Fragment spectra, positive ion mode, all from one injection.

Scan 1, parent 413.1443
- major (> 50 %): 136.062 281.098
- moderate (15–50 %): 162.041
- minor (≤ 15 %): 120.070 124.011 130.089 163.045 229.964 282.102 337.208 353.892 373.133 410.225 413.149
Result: Likely metal adduct ion. RT 1.6 min.

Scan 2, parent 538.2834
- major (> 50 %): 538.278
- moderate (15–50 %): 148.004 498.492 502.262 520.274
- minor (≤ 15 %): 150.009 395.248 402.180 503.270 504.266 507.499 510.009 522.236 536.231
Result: Neutral losses: H2O to 520.274, 2 H2O to 502.262. No confident formula. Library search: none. RT 3.7 min.

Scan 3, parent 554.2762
- major (> 50 %): 554.273 [C26H45NNaO8S+ (precursor)]
- moderate (15–50 %): 500.245 518.253 536.269 [C26H43NNaO7S+] 552.233
- minor (≤ 15 %): 148.004 222.010 347.234 401.277 506.243 516.212 519.256 537.249 [C26H42NaO8S+] 538.272
Result: C26H45NNaO8S+; most likely C26H45NO8S as [M+Na]+. No structure assigned. Likely class: Steroids and steroid derivatives. RT 3.7 min.

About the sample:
Organism or sample type: Mus musculus
Mass spectrometer: Bruker impact HD (Q-TOF)
Preparation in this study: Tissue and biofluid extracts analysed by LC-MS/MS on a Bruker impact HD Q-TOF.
Study design: Metabolomics of maternal and fetal tissues and biofluids in a mouse maternal immune stimulation (MIA) model at embryonic day 17.5. Dams were injected with saline or poly(I:C), and many organs were sampled to study the fetomaternal metabolome and the microbiome's role.
Sample: treatment: saline (vehicle control); material: fetal intestine; time: embryonic day 17.5
Project: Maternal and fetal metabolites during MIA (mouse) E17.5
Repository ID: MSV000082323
